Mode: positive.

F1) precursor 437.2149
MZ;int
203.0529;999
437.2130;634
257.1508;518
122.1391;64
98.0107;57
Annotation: C21H34NaO8+; most likely C21H34O8 as [M+Na]+. No structure assigned. Estimated probability 0.74. Retention 4.0 min.
Peak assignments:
203.0529 = C6H12NaO6+
257.1508 = C15H22NaO2+
437.2130 = C21H34NaO8+ (precursor)
Candidates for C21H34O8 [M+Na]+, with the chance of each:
0.25 CC12CCC(O)C(O1)C1CCC(C(C)(C)OC3OC(CO)C(O)C(O)C3O)C=C12
0.07 11,12-Dihydroxy-1(10)-spirovetiven-2-one 11-glucoside, CC1=CC(=O)CC(C)C12CCC(C(C)(CO)OC1OC(CO)C(O)C(O)C1O)C2
0.04 CC12CCC(O)C3(CCC(C(C)(C)OC4OC(CO)C(O)C(O)C4O)C=C13)CO2
0.64 none of these

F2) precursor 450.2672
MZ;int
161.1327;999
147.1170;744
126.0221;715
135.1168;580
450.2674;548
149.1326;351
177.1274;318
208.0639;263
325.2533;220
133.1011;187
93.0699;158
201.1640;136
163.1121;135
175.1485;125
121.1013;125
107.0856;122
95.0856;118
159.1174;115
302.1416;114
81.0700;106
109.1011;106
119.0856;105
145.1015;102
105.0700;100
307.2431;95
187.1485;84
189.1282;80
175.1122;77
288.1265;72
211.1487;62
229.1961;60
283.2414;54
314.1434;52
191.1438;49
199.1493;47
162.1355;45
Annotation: Tentatively CC(CC(=O)NCCS(=O)(=O)O)C1CCC2C3C(O)CC4CC(O)CCC4(C)C3CCC12C or a related isomer (C25H43NO6S, [M+H-2H2O]+). Likely class: Steroids and steroid derivatives. Estimated probability 0.68. Retention 3.9 min.
Peak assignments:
81.0700 = C6H9+
93.0699 = C7H9+
95.0856 = C7H11+
105.0700 = C8H9+
107.0856 = C8H11+
109.1011 = C8H13+
119.0856 = C9H11+
121.1013 = C9H13+
126.0221 = C2H8NO3S+
133.1011 = C10H13+
135.1168 = C10H15+
145.1015 = C11H13+
147.1170 = C11H15+
149.1326 = C11H17+
159.1174 = C12H15+
161.1327 = C12H17+
163.1121 = C11H15O+
175.1122 = C12H15O+
175.1485 = C13H19+
177.1274 = C12H17O+
187.1485 = C14H19+
189.1282 = C13H17O+
191.1438 = C13H19O+
199.1493 = C15H19+
201.1640 = C15H21+
208.0639 = C7H14NO4S+
211.1487 = C16H19+
229.1961 = C17H25+
283.2414 = C21H31+
288.1265 = C13H22NO4S+
302.1416 = C14H24NO4S+
307.2431 = C23H31+
314.1434 = C15H24NO4S+
325.2533 = C23H33O+
450.2674 = C25H40NO4S+ (precursor)

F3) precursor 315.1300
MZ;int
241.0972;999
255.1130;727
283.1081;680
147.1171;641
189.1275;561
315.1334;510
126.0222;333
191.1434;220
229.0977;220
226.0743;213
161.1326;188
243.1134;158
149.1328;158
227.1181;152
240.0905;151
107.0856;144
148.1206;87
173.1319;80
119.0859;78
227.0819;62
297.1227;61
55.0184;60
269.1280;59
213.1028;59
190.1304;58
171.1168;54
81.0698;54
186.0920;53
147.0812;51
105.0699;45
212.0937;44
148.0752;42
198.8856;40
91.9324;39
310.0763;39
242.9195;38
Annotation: Small ions: 161.1326 C12H17+, 149.1328 C11H17+, 147.1171 C11H15+, 119.0859 C9H11+, 107.0856 C8H11+, 81.0698 C6H9+, 55.0184 C3H3O+. Formula: undetermined. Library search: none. Retention 4.1 min.

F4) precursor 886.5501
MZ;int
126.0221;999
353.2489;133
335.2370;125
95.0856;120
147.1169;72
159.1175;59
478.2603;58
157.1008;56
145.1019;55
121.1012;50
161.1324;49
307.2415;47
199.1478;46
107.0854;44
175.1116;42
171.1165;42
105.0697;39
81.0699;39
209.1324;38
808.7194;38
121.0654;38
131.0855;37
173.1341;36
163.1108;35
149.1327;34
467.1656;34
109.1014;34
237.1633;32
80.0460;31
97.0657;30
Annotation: Small ions: 159.1175 C12H15+, 157.1008 C12H13+, 147.1169 C11H15+, 145.1019 C11H13+, 95.0856 C7H11+. Formula: undetermined. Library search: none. Retention 3.9 min.

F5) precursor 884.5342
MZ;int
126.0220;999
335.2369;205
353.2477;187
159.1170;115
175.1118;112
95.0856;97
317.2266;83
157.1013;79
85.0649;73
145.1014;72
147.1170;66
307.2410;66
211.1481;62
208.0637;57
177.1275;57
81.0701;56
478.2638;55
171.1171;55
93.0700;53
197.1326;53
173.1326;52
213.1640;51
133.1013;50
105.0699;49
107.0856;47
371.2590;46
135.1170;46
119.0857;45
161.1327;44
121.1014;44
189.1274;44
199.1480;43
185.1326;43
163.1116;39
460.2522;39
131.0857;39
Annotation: Tentative composition C42H82N3O12S2+. Another ion of the same compound would help confirm this. Estimated probability 0.65. Retention 3.9 min.
Peak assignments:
81.0701 = C6H9+
85.0649 = C5H9O+
93.0700 = C7H9+
95.0856 = C7H11+
105.0699 = C8H9+
107.0856 = C8H11+
119.0857 = C9H11+
121.1014 = C9H13+
126.0220 = C2H8NO3S+
133.1013 = C10H13+
135.1170 = C10H15+
145.1014 = C11H13+
147.1170 = C11H15+
157.1013 = C12H13+
159.1170 = C12H15+
161.1327 = C12H17+
171.1171 = C13H15+
173.1326 = C13H17+
175.1118 = C12H15O+
177.1275 = C12H17O+
185.1326 = C14H17+
189.1274 = C13H17O+
197.1326 = C15H17+
199.1480 = C15H19+
208.0637 = C7H14NO4S+
211.1481 = C16H19+
213.1640 = C16H21+
307.2410 = C15H35N2O2S+
371.2590 = C24H35O3+

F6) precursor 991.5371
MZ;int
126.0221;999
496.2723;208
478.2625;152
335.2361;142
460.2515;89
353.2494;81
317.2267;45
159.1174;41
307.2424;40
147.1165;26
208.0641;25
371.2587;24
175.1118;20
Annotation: Tentative composition C52H83N2O12S2+. Estimated probability 0.71. Retention 3.9 min.
Peak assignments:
126.0221 = C2H8NO3S+
159.1174 = C12H15+
460.2515 = C26H38NO4S+
478.2625 = C26H40NO5S+

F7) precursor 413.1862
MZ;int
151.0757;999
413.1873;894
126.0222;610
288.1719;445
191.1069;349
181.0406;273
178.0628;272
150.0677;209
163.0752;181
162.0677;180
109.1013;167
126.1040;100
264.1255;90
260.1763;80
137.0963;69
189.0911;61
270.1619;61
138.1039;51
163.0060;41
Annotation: Small ions: 151.0757 C9H11O2+, 137.0963 C9H13O+, 109.1013 C8H13+. Formula: undetermined. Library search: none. Retention 3.9 min.

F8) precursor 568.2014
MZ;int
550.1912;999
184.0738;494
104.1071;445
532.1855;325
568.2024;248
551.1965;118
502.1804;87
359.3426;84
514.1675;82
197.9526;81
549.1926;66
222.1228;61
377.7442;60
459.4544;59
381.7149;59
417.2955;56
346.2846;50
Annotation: Precursor loses H2O to 550.1912. Small ions: 104.1071 C5H14NO+. Formula: undetermined. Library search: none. Retention 3.9 min.

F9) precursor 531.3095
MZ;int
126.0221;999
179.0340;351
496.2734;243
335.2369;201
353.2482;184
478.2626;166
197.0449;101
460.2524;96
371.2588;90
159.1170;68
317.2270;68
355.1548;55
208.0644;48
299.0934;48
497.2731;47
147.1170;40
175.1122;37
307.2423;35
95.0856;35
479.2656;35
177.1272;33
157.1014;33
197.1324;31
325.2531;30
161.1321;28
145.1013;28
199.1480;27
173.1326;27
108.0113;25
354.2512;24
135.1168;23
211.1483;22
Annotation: C26H47N2O7S+; most likely C26H43NO7S as [M+NH4]+. No structure assigned. Likely class: Steroids and steroid derivatives. Estimated probability 0.88. Retention 3.9 min.
Peak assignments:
126.0221 = C2H8NO3S+
159.1170 = C12H15+
179.0340 = C9H7O4+
197.0449 = C9H9O5+
208.0644 = C7H14NO4S+
355.1548 = C13H27N2O7S+
371.2588 = C24H35O3+
460.2524 = C26H38NO4S+ (loss of H9NO3)
478.2626 = C26H40NO5S+ (loss of 2 H2O + NH3)
496.2734 = C26H42NO6S+ (loss of H2O + NH3)
Candidates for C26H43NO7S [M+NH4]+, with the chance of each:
0.11 CC(CCC(=O)NCCS(=O)(=O)O)C1CCC2C3C(=O)C(O)C4CC(O)CCC4(C)C3CCC12C (in silico)
0.04 7-oxo-taurodeoxycholate, CC(CCC(=O)NCCS(=O)(=O)O)C1CCC2C3C(=O)CC4CC(O)CCC4(C)C3CC(O)C12C
0.85 none of these

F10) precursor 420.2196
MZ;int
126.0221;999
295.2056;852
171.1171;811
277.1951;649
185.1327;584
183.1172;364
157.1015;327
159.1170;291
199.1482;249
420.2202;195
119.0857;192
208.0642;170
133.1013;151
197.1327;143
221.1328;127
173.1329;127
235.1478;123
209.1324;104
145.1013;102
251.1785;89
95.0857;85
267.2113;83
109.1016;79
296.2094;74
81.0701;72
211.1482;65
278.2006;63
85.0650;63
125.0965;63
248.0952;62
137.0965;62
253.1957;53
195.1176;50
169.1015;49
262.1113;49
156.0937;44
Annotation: Formula candidates: C23H34NO4S+ (97% of fragment height). Top candidate: [M+H]+ of C23H33NO4S. Under C23H34NO4S+: fragment formulas: 295.2056 C21H27O+, 277.1951 C21H25+, 267.2113 C20H27+, 262.1113 C11H20NO4S+, 253.1957 C19H25+, 248.0952 C10H18NO4S+, 235.1478 C18H19+, 221.1328 C17H17+, 211.1482 C16H19+, 209.1324 C16H17+, 208.0642 C7H14NO4S+, 199.1482 C15H19+, 197.1327 C15H17+, 195.1176 C15H15+, 185.1327 C14H17+, 183.1172 C14H15+, 173.1329 C13H17+, 171.1171 C13H15+, 169.1015 C13H13+, 159.1170 C12H15+, 157.1015 C12H13+, 145.1013 C11H13+, 137.0965 C9H13O+, 133.1013 C10H13+, 126.0221 C2H8NO3S+, 125.0965 C8H13O+, 119.0857 C9H11+, 109.1016 C8H13+, 95.0857 C7H11+, 85.0650 C5H9O+, 81.0701 C6H9+. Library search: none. Retention 4.1 min.

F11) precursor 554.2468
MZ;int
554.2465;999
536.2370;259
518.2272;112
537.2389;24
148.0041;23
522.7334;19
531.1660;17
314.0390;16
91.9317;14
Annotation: Precursor loses H2O to 536.2370, 2 H2O to 518.2272. Formula: undetermined. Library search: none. Retention 4.0 min.

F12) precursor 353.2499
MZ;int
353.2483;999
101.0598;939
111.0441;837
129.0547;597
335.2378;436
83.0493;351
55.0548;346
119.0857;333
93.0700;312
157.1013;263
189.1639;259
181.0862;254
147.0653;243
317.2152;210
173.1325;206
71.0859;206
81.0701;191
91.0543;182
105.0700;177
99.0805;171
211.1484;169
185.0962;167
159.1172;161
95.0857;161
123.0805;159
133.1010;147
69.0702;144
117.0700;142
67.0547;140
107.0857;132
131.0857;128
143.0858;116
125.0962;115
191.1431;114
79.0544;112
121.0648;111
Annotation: Tentative composition C24H33O2+. Estimated probability 0.66. Retention 3.9 min.
Peak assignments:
55.0548 = C4H7+
67.0547 = C5H7+
69.0702 = C5H9+
71.0859 = C5H11+
79.0544 = C6H7+
81.0701 = C6H9+
83.0493 = C5H7O+
91.0543 = C7H7+
93.0700 = C7H9+
95.0857 = C7H11+
99.0805 = C6H11O+
101.0598 = C5H9O2+
105.0700 = C8H9+
107.0857 = C8H11+
111.0441 = C6H7O2+
117.0700 = C9H9+
119.0857 = C9H11+
121.0648 = C8H9O+
123.0805 = C8H11O+
125.0962 = C8H13O+
131.0857 = C10H11+
133.1010 = C10H13+
143.0858 = C11H11+
157.1013 = C12H13+
159.1172 = C12H15+
173.1325 = C13H17+
185.0962 = C13H13O+
189.1639 = C14H21+
191.1431 = C13H19O+
211.1484 = C16H19+
335.2378 = C24H31O+ (loss of H2O)
353.2483 = C24H33O2+ (precursor)

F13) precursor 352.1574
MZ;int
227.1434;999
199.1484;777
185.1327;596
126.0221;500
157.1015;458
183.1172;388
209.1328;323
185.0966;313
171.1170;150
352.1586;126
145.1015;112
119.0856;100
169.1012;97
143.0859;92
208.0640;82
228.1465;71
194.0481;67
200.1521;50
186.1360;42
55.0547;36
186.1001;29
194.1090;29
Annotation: Tentative composition C18H26NO4S+. Estimated probability 0.64. Retention 4.1 min.
Peak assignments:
119.0856 = C9H11+
126.0221 = C2H8NO3S+
143.0859 = C11H11+
145.1015 = C11H13+
157.1015 = C12H13+
169.1012 = C13H13+
171.1170 = C13H15+
183.1172 = C14H15+
185.0966 = C13H13O+
185.1327 = C14H17+
194.0481 = C6H12NO4S+
199.1484 = C15H19+
208.0640 = C7H14NO4S+
209.1328 = C16H17+
227.1434 = C16H19O+
352.1586 = C18H26NO4S+ (precursor)

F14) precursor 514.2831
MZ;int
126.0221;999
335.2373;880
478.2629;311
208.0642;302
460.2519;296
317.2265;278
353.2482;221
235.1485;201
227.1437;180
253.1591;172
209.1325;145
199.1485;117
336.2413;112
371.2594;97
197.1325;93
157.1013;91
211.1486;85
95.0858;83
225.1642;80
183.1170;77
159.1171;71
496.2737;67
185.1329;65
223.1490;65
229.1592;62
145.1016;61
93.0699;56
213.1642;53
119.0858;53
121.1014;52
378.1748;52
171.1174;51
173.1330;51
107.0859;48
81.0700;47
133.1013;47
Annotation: Tentatively 7-oxo-taurodeoxycholate, CC(CCC(=O)NCCS(=O)(=O)O)C1CCC2C3C(=O)CC4CC(O)CCC4(C)C3CC(O)C12C (C26H43NO7S, [M+H]+). Likely class: Steroids and steroid derivatives. Estimated probability 0.54. Retention 4.0 min.
Peak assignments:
81.0700 = C6H9+
93.0699 = C7H9+
95.0858 = C7H11+
107.0859 = C8H11+
119.0858 = C9H11+
121.1014 = C9H13+
126.0221 = C2H8NO3S+
133.1013 = C10H13+
145.1016 = C11H13+
157.1013 = C12H13+
159.1171 = C12H15+
171.1174 = C13H15+
173.1330 = C13H17+
183.1170 = C14H15+
185.1329 = C14H17+
197.1325 = C15H17+
199.1485 = C15H19+
208.0642 = C7H14NO4S+
209.1325 = C16H17+
211.1486 = C16H19+
213.1642 = C16H21+
223.1490 = C17H19+
225.1642 = C17H21+
227.1437 = C16H19O+
229.1592 = C16H21O+
235.1485 = C18H19+
253.1591 = C18H21O+
317.2265 = C24H29+
335.2373 = C24H31O+
353.2482 = C24H33O2+
371.2594 = C24H35O3+
460.2519 = C26H38NO4S+ (loss of 3 H2O)
478.2629 = C26H40NO5S+ (loss of 2 H2O)
496.2737 = C26H42NO6S+ (loss of H2O)
Candidates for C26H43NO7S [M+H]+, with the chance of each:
0.54 7-oxo-taurodeoxycholate, CC(CCC(=O)NCCS(=O)(=O)O)C1CCC2C3C(=O)CC4CC(O)CCC4(C)C3CC(O)C12C
0.46 none of these

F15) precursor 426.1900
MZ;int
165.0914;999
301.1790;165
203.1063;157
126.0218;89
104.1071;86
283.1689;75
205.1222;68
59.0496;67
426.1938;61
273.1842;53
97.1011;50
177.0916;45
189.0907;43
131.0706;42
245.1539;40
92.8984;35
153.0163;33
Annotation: Small ions: 165.0914 C10H13O2+, 104.1071 C5H14NO+, 97.1011 C7H13+, 59.0496 C3H7O+. Formula: undetermined. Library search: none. Retention 3.9 min.

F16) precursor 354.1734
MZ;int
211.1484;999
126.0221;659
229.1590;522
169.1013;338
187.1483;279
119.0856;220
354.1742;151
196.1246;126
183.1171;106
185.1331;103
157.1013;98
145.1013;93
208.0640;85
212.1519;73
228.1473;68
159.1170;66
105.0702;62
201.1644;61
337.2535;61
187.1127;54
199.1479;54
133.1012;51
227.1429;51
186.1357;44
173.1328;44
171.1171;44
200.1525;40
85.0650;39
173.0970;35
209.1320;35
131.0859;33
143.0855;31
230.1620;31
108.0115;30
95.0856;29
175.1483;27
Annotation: Formula candidates: C18H28NO4S+ (87% of fragment height). Top candidate: [M+H]+ of C18H27NO4S. Under C18H28NO4S+: fragments: 229.1590 C16H21O+, 227.1429 C16H19O+, 211.1484 C16H19+, 208.0640 C7H14NO4S+, 201.1644 C15H21+, 199.1479 C15H19+, 187.1483 C14H19+, 187.1127 C13H15O+, 185.1331 C14H17+, 183.1171 C14H15+, 173.1328 C13H17+, 171.1171 C13H15+, 169.1013 C13H13+, 159.1170 C12H15+, 157.1013 C12H13+, 145.1013 C11H13+, 133.1012 C10H13+, 126.0221 C2H8NO3S+, 119.0856 C9H11+, 105.0702 C8H9+. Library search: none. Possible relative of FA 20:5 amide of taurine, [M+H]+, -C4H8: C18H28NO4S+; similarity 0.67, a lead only. Retention 4.1 min.

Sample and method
Source: Mus musculus
MS platform: Q Exactive
Study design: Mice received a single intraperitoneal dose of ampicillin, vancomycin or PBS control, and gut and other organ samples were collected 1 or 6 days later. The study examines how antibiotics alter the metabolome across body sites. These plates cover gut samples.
Sample metadata: method: reverse phase C18, positive ESI, Q Exactive; extract: methanol-water (1:1); material: gallbladder
Title: ABX 3D Mouse Plates 1-16
